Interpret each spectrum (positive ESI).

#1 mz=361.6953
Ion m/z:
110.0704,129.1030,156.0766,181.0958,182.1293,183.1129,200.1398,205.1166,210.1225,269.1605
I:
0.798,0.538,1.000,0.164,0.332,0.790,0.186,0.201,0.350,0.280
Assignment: Small ions: 129.1030 C6H13N2O+. Eluted at 2.7 min.

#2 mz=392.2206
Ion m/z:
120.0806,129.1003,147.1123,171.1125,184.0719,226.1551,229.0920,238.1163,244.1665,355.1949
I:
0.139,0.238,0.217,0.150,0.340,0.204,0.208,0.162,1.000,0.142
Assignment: Small ions: 120.0806 C8H10N+. Eluted at 2.7 min.

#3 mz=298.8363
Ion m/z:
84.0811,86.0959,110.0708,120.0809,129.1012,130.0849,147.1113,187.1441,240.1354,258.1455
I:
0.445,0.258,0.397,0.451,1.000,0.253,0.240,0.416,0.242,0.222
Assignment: Small ions: 86.0959 C5H12N+, 84.0811 C5H10N+. Commonly read as 86.0959 (leucine or isoleucine immonium), 84.0811 (lysine or pipecolate immonium), though other structures fit. Eluted at 2.8 min.

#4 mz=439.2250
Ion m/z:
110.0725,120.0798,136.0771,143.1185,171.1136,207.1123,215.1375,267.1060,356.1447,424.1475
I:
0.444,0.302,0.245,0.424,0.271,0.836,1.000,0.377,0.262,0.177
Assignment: Small ions: 143.1185 C7H15N2O+. Eluted at 2.8 min.

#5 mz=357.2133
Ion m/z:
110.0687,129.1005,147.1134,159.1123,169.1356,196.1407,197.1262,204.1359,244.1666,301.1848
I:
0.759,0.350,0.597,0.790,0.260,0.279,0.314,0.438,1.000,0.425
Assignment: Best ion formula, uncertain: C16H29N4O5+. The call may need more than this one scan. Estimated probability 0.64. Eluted at 2.8 min.
Peak formulas, by exact mass: 301.1848: C13H25N4O4+ loss of C3H4O | 197.1262: C10H17N2O2+ | 159.1123: C7H15N2O2+ | 147.1134: C6H15N2O2+ | 129.1005: C6H13N2O+

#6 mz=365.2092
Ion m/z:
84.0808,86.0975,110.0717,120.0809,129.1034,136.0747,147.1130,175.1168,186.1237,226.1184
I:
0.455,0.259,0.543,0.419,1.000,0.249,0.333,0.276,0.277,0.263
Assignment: Small ions: 86.0975 C5H12N+, 84.0808 C5H10N+. Commonly read as 86.0975 (leucine or isoleucine immonium), 84.0808 (lysine or pipecolate immonium), though other structures fit. Eluted at 2.8 min.

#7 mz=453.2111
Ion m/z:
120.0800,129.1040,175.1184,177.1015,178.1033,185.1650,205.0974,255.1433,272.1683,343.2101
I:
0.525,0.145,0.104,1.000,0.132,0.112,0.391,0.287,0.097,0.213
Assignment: Best ion formula, uncertain: C24H29N4O5+. A better scan would help confirm this. Estimated probability 0.71. Eluted at 2.8 min.
Peak formulas, by exact mass: 255.1433: C11H19N4O3+ | 205.0974: C11H13N2O2+ | 185.1650: C10H21N2O+ | 177.1015: C10H13N2O+ | 175.1184: C6H15N4O2+ | 120.0800: C8H10N+

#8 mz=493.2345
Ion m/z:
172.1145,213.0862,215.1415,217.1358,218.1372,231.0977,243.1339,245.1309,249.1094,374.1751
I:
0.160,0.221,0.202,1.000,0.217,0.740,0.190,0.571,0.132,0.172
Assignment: No confident match or formula. Eluted at 2.8 min.

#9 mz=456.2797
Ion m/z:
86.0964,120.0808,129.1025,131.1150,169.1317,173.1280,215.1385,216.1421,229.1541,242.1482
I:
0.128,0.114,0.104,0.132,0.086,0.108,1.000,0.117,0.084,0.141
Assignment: Best ion formula, uncertain: C21H38N5O6+. The call may need more than this one scan. Estimated probability 0.69. Eluted at 2.9 min.
Peak formulas, by exact mass: 242.1482: C11H20N3O3+ | 229.1541: C11H21N2O3+ | 215.1385: C10H19N2O3+ | 173.1280: C8H17N2O2+ | 169.1317: C9H17N2O+ | 129.1025: C6H13N2O+ | 120.0808: C8H10N+ | 86.0964: C5H12N+
Possible structures for C21H37N5O6 [M+H]+ (probability): Gln-Leu-Val-Pro, CC(C)CC(NC(=O)C(N)CCC(N)=O)C(=O)NC(C(=O)N1CCCC1C(=O)O)C(C)C 0.17 | other 0.83

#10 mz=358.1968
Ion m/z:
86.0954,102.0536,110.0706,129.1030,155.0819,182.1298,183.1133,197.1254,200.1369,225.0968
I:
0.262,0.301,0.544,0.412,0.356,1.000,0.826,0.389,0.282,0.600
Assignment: Small ions: 129.1030 C6H13N2O+, 102.0536 C4H8NO2+, 86.0954 C5H12N+. Commonly read as 86.0954 (leucine or isoleucine immonium), though other structures fit. Eluted at 2.9 min.

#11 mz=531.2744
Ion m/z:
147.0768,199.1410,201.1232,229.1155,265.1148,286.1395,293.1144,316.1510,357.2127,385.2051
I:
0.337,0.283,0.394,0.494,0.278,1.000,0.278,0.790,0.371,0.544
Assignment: Not annotated. Eluted at 2.9 min.

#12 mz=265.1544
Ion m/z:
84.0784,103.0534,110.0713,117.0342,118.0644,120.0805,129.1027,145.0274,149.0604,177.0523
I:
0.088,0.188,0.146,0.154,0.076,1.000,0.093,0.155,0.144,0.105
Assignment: Best ion formula, uncertain: C14H21N2O3+. Estimated probability 0.57. Eluted at 2.9 min.
Peak formulas, by exact mass: 177.0523: C10H9O3+ loss of C4H12N2 | 149.0604: C9H9O2+ | 145.0274: C9H5O2+ | 129.1027: C6H13N2O+ | 120.0805: C8H10N+ | 118.0644: C8H8N+ | 117.0342: C8H5O+ | 103.0534: C8H7+

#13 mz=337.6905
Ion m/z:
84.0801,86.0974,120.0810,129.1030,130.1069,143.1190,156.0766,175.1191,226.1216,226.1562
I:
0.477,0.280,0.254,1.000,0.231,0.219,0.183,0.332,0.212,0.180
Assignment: Small ions: 129.1030 C6H13N2O+, 86.0974 C5H12N+, 84.0801 C5H10N+. Commonly read as 86.0974 (leucine or isoleucine immonium), 84.0801 (lysine or pipecolate immonium), though other structures fit. Eluted at 2.9 min.

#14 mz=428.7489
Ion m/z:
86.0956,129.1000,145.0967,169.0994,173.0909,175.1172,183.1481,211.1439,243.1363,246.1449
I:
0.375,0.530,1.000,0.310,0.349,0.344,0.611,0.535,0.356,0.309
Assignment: Small ions: 86.0956 C5H12N+. Commonly read as 86.0956 (leucine or isoleucine immonium), though other structures fit. Eluted at 2.9 min.

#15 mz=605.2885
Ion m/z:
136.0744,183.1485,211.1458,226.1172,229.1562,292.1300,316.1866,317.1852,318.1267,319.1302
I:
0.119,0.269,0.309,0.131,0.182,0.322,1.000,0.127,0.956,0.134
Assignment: Best ion formula, uncertain: C28H41N6O9+. A better scan would help confirm this. Estimated probability 0.67. Eluted at 2.9 min.
Peak formulas, by exact mass: 229.1562: C16H21O+ | 226.1172: C10H16N3O3+ | 211.1458: C16H19+ | 183.1485: C10H19N2O+ | 136.0744: C8H10NO+
Possible structures for C28H40N6O9 [M+H]+ (probability): CC(O)C(N)C(=O)NC(Cc1ccc(O)cc1)C(=O)N1CCCC1C(=O)NC(CCC(N)=O)C(=O)N1CCCC1C(=O)O (in silico) 0.12 | other 0.88

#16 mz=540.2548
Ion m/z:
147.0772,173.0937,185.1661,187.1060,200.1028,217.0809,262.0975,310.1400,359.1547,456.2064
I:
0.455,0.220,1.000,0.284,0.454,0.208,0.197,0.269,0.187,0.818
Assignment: Unassigned. Eluted at 3.0 min.

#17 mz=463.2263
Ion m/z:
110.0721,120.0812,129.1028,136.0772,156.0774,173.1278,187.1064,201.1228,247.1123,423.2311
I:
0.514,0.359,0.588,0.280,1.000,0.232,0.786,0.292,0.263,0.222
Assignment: Ranked ion formulas (unconfirmed): C20H35N2O10+ (91% of fragment height). Eluted at 3.0 min.

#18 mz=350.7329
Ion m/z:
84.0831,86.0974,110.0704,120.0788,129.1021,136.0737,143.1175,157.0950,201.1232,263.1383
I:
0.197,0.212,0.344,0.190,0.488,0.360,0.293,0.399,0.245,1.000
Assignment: Small ions: 86.0974 C5H12N+. Commonly read as 86.0974 (leucine or isoleucine immonium), though other structures fit. Eluted at 3.0 min.

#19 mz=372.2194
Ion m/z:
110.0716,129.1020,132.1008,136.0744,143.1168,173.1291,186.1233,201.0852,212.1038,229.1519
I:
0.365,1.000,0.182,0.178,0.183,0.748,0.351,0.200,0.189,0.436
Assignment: Best ion formula, uncertain: C16H30N5O5+. The call may need more than this one scan. Estimated probability 0.56. Eluted at 3.0 min.
Peak formulas, by exact mass: 201.0852: C8H13N2O4+ | 186.1233: C8H16N3O2+ | 173.1291: C8H17N2O2+ | 143.1168: C7H15N2O+ | 136.0744: C8H10NO+ | 132.1008: C6H14NO2+ | 129.1020: C6H13N2O+ | 110.0716: C5H8N3+
Possible structures for C16H29N5O5 [M+H]+ (probability): Gln-Pro-Lys, NCCCCC(NC(=O)C1CCCN1C(=O)C(N)CCC(N)=O)C(=O)O 0.18 | other 0.82

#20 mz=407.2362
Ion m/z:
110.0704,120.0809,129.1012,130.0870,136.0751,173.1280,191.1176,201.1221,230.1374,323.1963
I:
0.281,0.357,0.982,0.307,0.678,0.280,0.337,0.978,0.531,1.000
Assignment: Small ions: 130.0870 C6H12NO2+. Eluted at 3.1 min.

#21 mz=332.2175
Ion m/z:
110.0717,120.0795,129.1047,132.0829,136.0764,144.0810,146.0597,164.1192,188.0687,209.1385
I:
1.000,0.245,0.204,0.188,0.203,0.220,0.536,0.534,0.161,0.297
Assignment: Best ion formula, uncertain: C15H30N3O5+. The call may need more than this one scan. Estimated probability 0.58. Eluted at 3.1 min.
Peak formulas, by exact mass: 209.1385: C9H21O5+ | 146.0597: C9H8NO+ | 144.0810: C10H10N+ | 136.0764: C8H10NO+ | 120.0795: C8H10N+ | 110.0717: C5H8N3+

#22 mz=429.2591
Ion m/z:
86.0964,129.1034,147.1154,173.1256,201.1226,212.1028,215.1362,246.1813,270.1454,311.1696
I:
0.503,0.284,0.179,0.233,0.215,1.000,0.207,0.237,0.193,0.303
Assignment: Small ions: 86.0964 C5H12N+. Commonly read as 86.0964 (leucine or isoleucine immonium), though other structures fit. Eluted at 3.1 min.

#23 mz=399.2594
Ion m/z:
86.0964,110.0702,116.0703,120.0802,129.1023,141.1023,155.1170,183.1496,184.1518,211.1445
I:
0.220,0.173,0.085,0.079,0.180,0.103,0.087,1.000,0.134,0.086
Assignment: Best ion formula, uncertain: C19H35N4O5+. The call may need more than this one scan. Estimated probability 0.62. Eluted at 3.1 min.
Peak formulas, by exact mass: 211.1445: C11H19N2O2+ | 183.1496: C10H19N2O+ | 155.1170: C8H15N2O+ | 141.1023: C7H13N2O+ | 129.1023: C6H13N2O+ | 120.0802: C8H10N+ | 116.0703: C5H10NO2+ | 110.0702: C5H8N3+ | 86.0964: C5H12N+

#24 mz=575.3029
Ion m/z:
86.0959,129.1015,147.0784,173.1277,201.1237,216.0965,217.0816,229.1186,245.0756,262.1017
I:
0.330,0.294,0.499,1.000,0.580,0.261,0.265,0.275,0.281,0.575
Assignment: Best ion formula, uncertain: C24H43N6O10+. The call may need more than this one scan. Estimated probability 0.60. Eluted at 3.2 min.
Peak formulas, by exact mass: 262.1017: C9H16N3O6+ | 216.0965: C8H14N3O4+ | 201.1237: C9H17N2O3+ | 173.1277: C8H17N2O2+ | 129.1015: C6H13N2O+ | 86.0959: C5H12N+

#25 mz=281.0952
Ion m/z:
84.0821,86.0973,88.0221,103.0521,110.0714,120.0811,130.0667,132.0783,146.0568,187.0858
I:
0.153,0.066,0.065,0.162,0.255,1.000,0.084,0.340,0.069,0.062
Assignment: Tentatively 3-phenyl-2-(1,3-thiazolidine-4-carbonylamino)propanoic acid, O=C(O)C(Cc1ccccc1)NC(=O)C1CSCN1 or a related isomer (C13H16N2O3S, [M+H]+). Likely class: Carboxylic acids and derivatives. A better scan would help confirm this. Estimated probability 0.57. Eluted at 3.2 min.
Peak formulas, by exact mass: 187.0858: C11H11N2O+ loss of C2H6O2S | 130.0667: C6H12NS+ | 120.0811: C8H10N+ | 103.0521: C8H7+ | 88.0221: C3H6NS+ | 86.0973: C5H12N+ | 84.0821: C5H10N+
Possible structures for C13H16N2O3S [M+H]+ (probability): 3-phenyl-2-(1,3-thiazolidine-4-carbonylamino)propanoic acid, O=C(O)C(Cc1ccccc1)NC(=O)C1CSCN1 0.57 | other 0.43

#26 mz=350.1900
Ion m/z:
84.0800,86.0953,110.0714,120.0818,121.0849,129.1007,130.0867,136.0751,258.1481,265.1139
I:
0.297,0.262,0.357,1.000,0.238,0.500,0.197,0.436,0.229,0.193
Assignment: Small ions: 86.0953 C5H12N+, 84.0800 C5H10N+. Commonly read as 86.0953 (leucine or isoleucine immonium), 84.0800 (lysine or pipecolate immonium), though other structures fit. Eluted at 3.2 min.

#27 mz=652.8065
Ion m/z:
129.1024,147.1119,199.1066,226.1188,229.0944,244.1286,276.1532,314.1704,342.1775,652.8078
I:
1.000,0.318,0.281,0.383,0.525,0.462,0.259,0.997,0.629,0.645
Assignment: No annotation. Eluted at 3.2 min.

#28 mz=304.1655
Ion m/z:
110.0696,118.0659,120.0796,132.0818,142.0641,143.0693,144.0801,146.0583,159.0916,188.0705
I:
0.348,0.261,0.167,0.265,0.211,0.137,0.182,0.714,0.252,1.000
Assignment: Tentatively tryptophylvaline, CC(C)C(NC(=O)C(N)Cc1c[nH]c2ccccc12)C(=O)O or a related isomer (C16H21N3O3, [M+H]+). Likely class: Carboxylic acids and derivatives. A better scan would help confirm this. Estimated probability 0.67. Eluted at 3.2 min.
Peak formulas, by exact mass: 188.0705: C11H10NO2+ | 159.0916: C10H11N2+ | 146.0583: C9H8NO+ | 144.0801: C10H10N+ | 143.0693: C7H11O3+ | 142.0641: C10H8N+ | 132.0818: C9H10N+ | 120.0796: C8H10N+ | 118.0659: C8H8N+ | 110.0696: C5H8N3+
Possible structures for C16H21N3O3 [M+H]+ (probability): tryptophylvaline, CC(C)C(NC(=O)C(N)Cc1c[nH]c2ccccc12)C(=O)O 0.67 | other 0.33

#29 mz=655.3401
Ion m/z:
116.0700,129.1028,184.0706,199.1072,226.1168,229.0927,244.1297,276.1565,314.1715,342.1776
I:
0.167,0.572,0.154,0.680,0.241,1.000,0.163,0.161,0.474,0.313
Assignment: Small ions: 116.0700 C5H10NO2+. Eluted at 3.2 min.

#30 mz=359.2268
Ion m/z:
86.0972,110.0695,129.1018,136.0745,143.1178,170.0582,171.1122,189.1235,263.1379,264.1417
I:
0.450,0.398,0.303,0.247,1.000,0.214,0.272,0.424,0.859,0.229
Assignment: Small ions: 86.0972 C5H12N+. Commonly read as 86.0972 (leucine or isoleucine immonium), though other structures fit. Eluted at 3.2 min.

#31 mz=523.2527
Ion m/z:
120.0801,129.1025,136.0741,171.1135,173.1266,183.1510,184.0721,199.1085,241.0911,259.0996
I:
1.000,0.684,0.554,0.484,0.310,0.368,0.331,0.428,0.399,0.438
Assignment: No confident match or formula. Eluted at 3.2 min.

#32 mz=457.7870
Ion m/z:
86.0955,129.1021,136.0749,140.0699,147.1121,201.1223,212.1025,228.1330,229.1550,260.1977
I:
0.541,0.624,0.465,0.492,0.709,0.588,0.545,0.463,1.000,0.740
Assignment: Small ions: 86.0955 C5H12N+. Commonly read as 86.0955 (leucine or isoleucine immonium), though other structures fit. Eluted at 3.2 min.

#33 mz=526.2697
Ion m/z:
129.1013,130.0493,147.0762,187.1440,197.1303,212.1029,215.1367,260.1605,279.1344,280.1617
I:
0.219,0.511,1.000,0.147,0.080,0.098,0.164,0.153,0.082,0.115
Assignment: No confident match or formula. Eluted at 3.3 min.

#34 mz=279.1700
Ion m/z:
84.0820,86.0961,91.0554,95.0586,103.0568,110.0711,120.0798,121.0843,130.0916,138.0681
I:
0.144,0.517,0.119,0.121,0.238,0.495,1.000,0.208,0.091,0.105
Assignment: Tentatively H-Leu-Phe-OH, CC(C)CC(N)C(=O)NC(Cc1ccccc1)C(=O)O or a related isomer (C15H22N2O3, [M+H]+). Likely class: Carboxylic acids and derivatives. Estimated probability 0.56. Eluted at 3.3 min.
Peak formulas, by exact mass: 120.0798: C8H10N+ | 95.0586: C5H7N2+ | 91.0554: C7H7+ | 86.0961: C5H12N+ | 84.0820: C5H10N+

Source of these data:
Organism or sample type: Mus musculus
Instrument: maXis
Sample: extract: methanol-water (7:3); method: C18 reverse phase, ESI positive, maXis Impact HD; health: healthy; material: stomach; background: antibiotic treated (ampicillin, vancomycin, neomycin, metronidazole); treatment: gavage of phenylalanocholic, leucocholic and tyrosocholic acid mix
Data set: Antibiotic Mice All Tissue
MassIVE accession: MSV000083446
